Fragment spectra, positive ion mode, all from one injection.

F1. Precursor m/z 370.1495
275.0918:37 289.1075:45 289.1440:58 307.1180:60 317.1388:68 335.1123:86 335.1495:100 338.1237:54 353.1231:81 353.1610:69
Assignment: Ion formula C17H24NO8+; adduct and structure open. RT = 4.7 min.
Fragment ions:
- 353.1231 = C17H21O8+ loss of NH3
- 338.1237 = C16H20NO7+ loss of CH4O
- 335.1123 = C17H19O7+ loss of H2O + NH3
- 307.1180 = C16H19O6+ loss of CH5NO2
- 289.1075 = C16H17O5+ loss of CH7NO3
- 275.0918 = C15H15O5+ loss of C2H9NO3

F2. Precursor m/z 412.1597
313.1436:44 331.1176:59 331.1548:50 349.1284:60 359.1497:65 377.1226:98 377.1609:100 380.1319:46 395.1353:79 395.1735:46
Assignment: Ion formula C19H26NO9+; adduct and structure open. RT = 4.6 min.
Fragment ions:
- 395.1353 = C19H23O9+ loss of NH3
- 349.1284 = C18H21O7+ loss of CH5NO2
- 331.1176 = C18H19O6+ loss of CH7NO3

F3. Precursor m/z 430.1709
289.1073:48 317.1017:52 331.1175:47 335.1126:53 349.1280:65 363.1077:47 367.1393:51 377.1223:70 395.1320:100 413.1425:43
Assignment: C19H28NO10+; most likely C19H24O10 as [M+NH4]+. No structure assigned. RT = 4.2 min.
Fragment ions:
- 367.1393 = C18H23O8+ loss of CH5NO2
- 363.1077 = C18H19O8+ loss of CH9NO2
- 349.1280 = C18H21O7+ loss of CH7NO3
- 335.1126 = C17H19O7+ loss of C2H9NO3
- 331.1175 = C18H19O6+ loss of CH9NO4
- 317.1017 = C17H17O6+
- 289.1073 = C16H17O5+

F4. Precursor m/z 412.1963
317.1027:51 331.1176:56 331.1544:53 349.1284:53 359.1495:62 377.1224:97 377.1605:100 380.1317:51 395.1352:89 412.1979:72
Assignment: Ion formula C20H30NO8+; adduct and structure open. RT = 4.6 min

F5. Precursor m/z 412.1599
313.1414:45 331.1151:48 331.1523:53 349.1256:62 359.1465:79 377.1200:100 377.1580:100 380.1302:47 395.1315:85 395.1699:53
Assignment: Ion formula C19H26NO9+; adduct and structure open. A better scan would help confirm this. RT = 4.7 min

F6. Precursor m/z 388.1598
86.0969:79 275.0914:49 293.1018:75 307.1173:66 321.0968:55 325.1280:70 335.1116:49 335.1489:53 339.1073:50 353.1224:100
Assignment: Ion formula C17H26NO9+; adduct and structure open. RT = 4.7 min.
Fragment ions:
- 339.1073 = C16H19O8+ loss of CH7NO
- 325.1280 = C16H21O7+ loss of CH5NO2
- 321.0968 = C16H17O7+ loss of CH9NO2
- 307.1173 = C16H19O6+ loss of CH7NO3
- 293.1018 = C15H17O6+ loss of C2H9NO3
- 275.0914 = C15H15O5+

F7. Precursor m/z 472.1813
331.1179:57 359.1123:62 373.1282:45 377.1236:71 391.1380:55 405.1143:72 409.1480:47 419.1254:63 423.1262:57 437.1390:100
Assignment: C21H30NO11+; most likely C21H26O11 as [M+NH4]+. No structure assigned. RT = 4.7 min.
Fragment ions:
- 377.1236 = C19H21O8+ loss of C2H9NO3
- 373.1282 = C20H21O7+ loss of CH9NO4
- 359.1123 = C19H19O7+
- 331.1179 = C18H19O6+

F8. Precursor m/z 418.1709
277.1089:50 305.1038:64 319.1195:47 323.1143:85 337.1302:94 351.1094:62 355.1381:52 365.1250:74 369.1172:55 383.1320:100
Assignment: C18H28NO10+; most likely C18H24O10 as [M+NH4]+. No structure assigned. RT = 4.4 min.
Fragment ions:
- 365.1250 = C18H21O8+ loss of 2 H2O + NH3
- 351.1094 = C17H19O8+ loss of CH9NO2
- 337.1302 = C17H21O7+ loss of CH7NO3
- 323.1143 = C16H19O7+ loss of C2H9NO3
- 319.1195 = C17H19O6+ loss of CH9NO4
- 305.1038 = C16H17O6+
- 277.1089 = C15H17O5+

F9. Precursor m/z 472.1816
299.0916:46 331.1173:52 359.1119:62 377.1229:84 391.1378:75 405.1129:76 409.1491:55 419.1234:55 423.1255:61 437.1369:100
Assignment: Ion formula C21H30NO11+; adduct and structure open. RT = 4.8 min

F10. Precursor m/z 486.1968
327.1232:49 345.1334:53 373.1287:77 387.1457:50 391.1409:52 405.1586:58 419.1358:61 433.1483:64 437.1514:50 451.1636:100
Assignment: C22H32NO11+; most likely C22H28O11 as [M+NH4]+. No structure assigned. RT = 4.8 min.
Fragment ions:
- 419.1358 = C21H23O9+ loss of CH9NO2
- 391.1409 = C20H23O8+ loss of C2H9NO3
- 387.1457 = C21H23O7+ loss of CH9NO4
- 373.1287 = C20H21O7+
- 345.1334 = C19H21O6+
- 327.1232 = C19H19O5+

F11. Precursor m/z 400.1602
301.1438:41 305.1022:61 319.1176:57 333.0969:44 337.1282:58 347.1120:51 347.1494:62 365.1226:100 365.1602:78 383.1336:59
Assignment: Ion formula C18H26NO9+; adduct and structure open. RT = 4.6 min.
Fragment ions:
- 383.1336 = C18H23O9+ loss of NH3
- 337.1282 = C17H21O7+ loss of CH5NO2
- 333.0969 = C17H17O7+ loss of CH9NO2
- 319.1176 = C17H19O6+ loss of CH7NO3
- 305.1022 = C16H17O6+ loss of C2H9NO3

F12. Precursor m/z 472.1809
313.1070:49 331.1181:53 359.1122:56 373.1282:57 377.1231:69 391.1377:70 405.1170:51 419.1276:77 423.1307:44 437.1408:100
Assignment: C21H30NO11+; most likely C21H26O11 as [M+NH4]+. No structure assigned. RT = 4.4 min.
Fragment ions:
- 423.1307 = C20H23O10+ loss of CH7NO
- 377.1231 = C19H21O8+ loss of C2H9NO3
- 373.1282 = C20H21O7+ loss of CH9NO4
- 359.1122 = C19H19O7+
- 331.1181 = C18H19O6+
- 313.1070 = C18H17O5+

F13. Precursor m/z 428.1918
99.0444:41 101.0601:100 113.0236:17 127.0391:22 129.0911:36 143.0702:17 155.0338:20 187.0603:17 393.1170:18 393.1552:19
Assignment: C20H30NO9+; most likely C20H26O9 as [M+NH4]+. No structure assigned. RT = 4.2 min.
Fragment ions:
- 393.1552 = C20H25O8+ loss of H2O + NH3
- 187.0603 = C8H11O5+
- 155.0338 = C7H7O4+
- 143.0702 = C7H11O3+
- 129.0911 = C7H13O2+
- 127.0391 = C6H7O3+
- 113.0236 = C5H5O3+
- 101.0601 = C5H9O2+
- 99.0444 = C5H7O2+

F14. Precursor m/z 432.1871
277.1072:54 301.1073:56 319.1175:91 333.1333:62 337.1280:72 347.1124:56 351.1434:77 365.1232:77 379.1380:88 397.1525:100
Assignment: C19H30NO10+; most likely C19H26O10 as [M+NH4]+. No structure assigned. RT = 4.5 min

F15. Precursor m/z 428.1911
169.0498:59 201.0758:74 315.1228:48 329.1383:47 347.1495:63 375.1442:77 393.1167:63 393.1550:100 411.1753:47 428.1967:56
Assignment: Formula candidates: C20H30NO9+, score 0.68. Assuming C20H30NO9+: peaks explained: 393.1550 C20H25O8+, 375.1442 C20H23O7+, 347.1495 C19H23O6+, 329.1383 C19H21O5+, 315.1228 C18H19O5+, 201.0758 C9H13O5+, 169.0498 C8H9O4+. Mass differences fit H2O + NH3 to 393.1550. RT = 4.5 min

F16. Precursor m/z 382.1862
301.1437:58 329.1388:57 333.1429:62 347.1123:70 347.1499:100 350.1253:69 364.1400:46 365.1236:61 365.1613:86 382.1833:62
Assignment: Ion formula C19H28NO7+; adduct and structure open. A better scan would help confirm this. RT = 4.8 min.
Fragment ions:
- 382.1833 = precursor
- 365.1613 = C19H25O7+ loss of NH3
- 347.1499 = C19H23O6+ loss of H2O + NH3
- 329.1388 = C19H21O5+ loss of 2 H2O + NH3
- 301.1437 = C18H21O4+ loss of CH7NO3

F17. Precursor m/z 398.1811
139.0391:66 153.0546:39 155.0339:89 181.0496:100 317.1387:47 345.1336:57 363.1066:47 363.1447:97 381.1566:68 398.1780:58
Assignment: Formula candidates: C19H28NO8+, score 0.89. If right, neutral C19H24O8, [M+NH4]+. Assuming C19H28NO8+: fragment formulas: 381.1566 C19H25O8+, 363.1447 C19H23O7+, 345.1336 C19H21O6+, 317.1387 C18H21O5+, 181.0496 C9H9O4+, 155.0339 C7H7O4+, 153.0546 C8H9O3+, 139.0391 C7H7O3+. Mass differences fit NH3 to 381.1566, H2O + NH3 to 363.1447. RT = 4.3 min

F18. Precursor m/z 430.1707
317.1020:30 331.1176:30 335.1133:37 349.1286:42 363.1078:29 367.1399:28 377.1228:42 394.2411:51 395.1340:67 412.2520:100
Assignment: C19H28NO10+; most likely C19H24O10 as [M+NH4]+. No structure assigned. RT = 4.1 min.
Fragment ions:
- 395.1340 = C19H23O9+ loss of H2O + NH3
- 377.1228 = C19H21O8+ loss of 2 H2O + NH3
- 367.1399 = C18H23O8+ loss of CH5NO2
- 363.1078 = C18H19O8+ loss of CH9NO2
- 349.1286 = C18H21O7+ loss of CH7NO3
- 335.1133 = C17H19O7+ loss of C2H9NO3
- 331.1176 = C18H19O6+ loss of CH9NO4
- 317.1020 = C17H17O6+

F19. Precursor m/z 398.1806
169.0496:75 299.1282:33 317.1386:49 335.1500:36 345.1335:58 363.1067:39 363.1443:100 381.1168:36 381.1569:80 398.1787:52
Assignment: Formula candidates: C19H28NO8+, score 0.83. If right, neutral C19H24O8, [M+NH4]+. Assuming C19H28NO8+: main product ions: 381.1569 C19H25O8+, 363.1443 C19H23O7+, 345.1335 C19H21O6+, 335.1500 C18H23O6+, 317.1386 C18H21O5+, 299.1282 C18H19O4+, 169.0496 C8H9O4+. Mass differences fit H2O + NH3 to 363.1443. RT = 4.4 min

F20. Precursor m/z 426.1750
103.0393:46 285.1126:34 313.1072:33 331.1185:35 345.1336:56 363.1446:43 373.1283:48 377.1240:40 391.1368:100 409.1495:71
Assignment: Ion formula C20H28NO9+; adduct and structure open. RT = 4.7 min.
Fragment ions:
- 409.1495 = C20H25O9+ loss of NH3
- 377.1240 = C19H21O8+ loss of CH7NO
- 373.1283 = C20H21O7+ loss of 2 H2O + NH3
- 363.1446 = C19H23O7+ loss of CH5NO2
- 345.1336 = C19H21O6+ loss of CH7NO3
- 331.1185 = C18H19O6+ loss of C2H9NO3
- 313.1072 = C18H17O5+
- 285.1126 = C17H17O4+
- 103.0393 = C4H7O3+

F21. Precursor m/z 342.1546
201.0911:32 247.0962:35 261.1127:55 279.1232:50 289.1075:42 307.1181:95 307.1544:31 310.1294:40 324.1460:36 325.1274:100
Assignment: Ion formula C16H24NO7+; adduct and structure open. RT = 4.2 min.
Fragment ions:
- 324.1460 = C16H22NO6+ loss of H2O
- 310.1294 = C15H20NO6+ loss of CH4O
- 307.1181 = C16H19O6+ loss of H2O + NH3
- 289.1075 = C16H17O5+ loss of 2 H2O + NH3
- 279.1232 = C15H19O5+ loss of CH5NO2
- 261.1127 = C15H17O4+ loss of CH7NO3
- 201.0911 = C13H13O2+

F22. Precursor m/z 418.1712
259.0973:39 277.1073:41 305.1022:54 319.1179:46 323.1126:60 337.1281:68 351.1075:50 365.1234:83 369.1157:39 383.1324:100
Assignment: C18H28NO10+; most likely C18H24O10 as [M+NH4]+. No structure assigned. RT = 4.2 min.
Fragment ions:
- 365.1234 = C18H21O8+ loss of 2 H2O + NH3
- 351.1075 = C17H19O8+ loss of CH9NO2
- 337.1281 = C17H21O7+ loss of CH7NO3
- 323.1126 = C16H19O7+ loss of C2H9NO3
- 319.1179 = C17H19O6+ loss of CH9NO4
- 305.1022 = C16H17O6+
- 277.1073 = C15H17O5+
- 259.0973 = C15H15O4+

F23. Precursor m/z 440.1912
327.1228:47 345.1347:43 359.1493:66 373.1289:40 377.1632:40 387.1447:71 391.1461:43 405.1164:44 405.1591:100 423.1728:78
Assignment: C21H30NO9+; most likely C21H26O9 as [M+NH4]+. No structure assigned. RT = 4.7 min.
Fragment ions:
- 387.1447 = C21H23O7+ loss of 2 H2O + NH3
- 373.1289 = C20H21O7+ loss of CH9NO2
- 359.1493 = C20H23O6+ loss of CH7NO3
- 345.1347 = C19H21O6+ loss of C2H9NO3
- 327.1228 = C19H19O5+

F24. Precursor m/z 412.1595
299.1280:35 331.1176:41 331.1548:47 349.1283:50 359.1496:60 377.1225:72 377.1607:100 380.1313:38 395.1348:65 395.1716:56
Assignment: Ion formula C19H26NO9+; adduct and structure open. RT = 4.8 min.
Fragment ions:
- 395.1348 = C19H23O9+ loss of NH3
- 349.1283 = C18H21O7+ loss of CH5NO2
- 331.1176 = C18H19O6+ loss of CH7NO3
- 299.1280 = C18H19O4+

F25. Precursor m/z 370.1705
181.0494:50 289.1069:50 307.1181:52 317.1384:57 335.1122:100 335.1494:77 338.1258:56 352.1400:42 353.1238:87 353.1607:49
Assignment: Best ion formula, uncertain: C14H28NO10+. A better scan would help confirm this. Some main peaks are unassigned, so the spectrum may be mixed. RT = 4.1 min

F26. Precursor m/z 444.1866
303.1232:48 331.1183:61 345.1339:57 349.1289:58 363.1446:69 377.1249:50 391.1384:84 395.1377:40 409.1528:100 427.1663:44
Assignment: C20H30NO10+; most likely C20H26O10 as [M+NH4]+. No structure assigned. RT = 4.4 min.
Fragment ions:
- 391.1384 = C20H23O8+ loss of 2 H2O + NH3
- 377.1249 = C19H21O8+ loss of CH9NO2
- 363.1446 = C19H23O7+ loss of CH7NO3
- 349.1289 = C18H21O7+ loss of C2H9NO3
- 345.1339 = C19H21O6+ loss of CH9NO4
- 331.1183 = C18H19O6+
- 303.1232 = C17H19O5+

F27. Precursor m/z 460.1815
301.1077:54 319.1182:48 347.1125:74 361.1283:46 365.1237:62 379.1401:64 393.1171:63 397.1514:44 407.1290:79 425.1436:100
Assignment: Ion formula C20H30NO11+; adduct and structure open. RT = 4.4 min.
Fragment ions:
- 397.1514 = C19H25O9+ loss of CH5NO2
- 379.1401 = C19H23O8+ loss of CH7NO3
- 365.1237 = C18H21O8+ loss of C2H9NO3
- 361.1283 = C19H21O7+ loss of CH9NO4
- 347.1125 = C18H19O7+
- 319.1182 = C17H19O6+
- 301.1077 = C17H17O5+

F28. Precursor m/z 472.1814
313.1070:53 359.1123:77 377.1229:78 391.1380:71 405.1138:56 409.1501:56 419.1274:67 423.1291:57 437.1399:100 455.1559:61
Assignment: C21H30NO11+; most likely C21H26O11 as [M+NH4]+. No structure assigned. RT = 4.5 min.
Fragment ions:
- 455.1559 = C21H27O11+ loss of NH3
- 423.1291 = C20H23O10+ loss of CH7NO
- 409.1501 = C20H25O9+ loss of CH5NO2
- 377.1229 = C19H21O8+ loss of C2H9NO3
- 359.1123 = C19H19O7+
- 313.1070 = C18H17O5+

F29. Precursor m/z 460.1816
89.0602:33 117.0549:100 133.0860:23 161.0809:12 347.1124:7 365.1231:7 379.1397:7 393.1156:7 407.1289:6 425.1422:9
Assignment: C20H30NO11+; most likely C20H26O11 as [M+NH4]+. No structure assigned. A better scan would help confirm this. RT = 4.6 min.
Fragment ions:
- 379.1397 = C19H23O8+ loss of CH7NO3
- 365.1231 = C18H21O8+ loss of C2H9NO3
- 347.1124 = C18H19O7+
- 161.0809 = C7H13O4+
- 133.0860 = C6H13O3+
- 117.0549 = C5H9O3+
- 89.0602 = C4H9O2+

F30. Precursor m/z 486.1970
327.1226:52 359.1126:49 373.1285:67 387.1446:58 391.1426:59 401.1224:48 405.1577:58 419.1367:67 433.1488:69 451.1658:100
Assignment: C22H32NO11+; most likely C22H28O11 as [M+NH4]+. No structure assigned. RT = 4.7 min

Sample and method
Source given for the study: environmental samples
MS platform: Q Exactive
Sample: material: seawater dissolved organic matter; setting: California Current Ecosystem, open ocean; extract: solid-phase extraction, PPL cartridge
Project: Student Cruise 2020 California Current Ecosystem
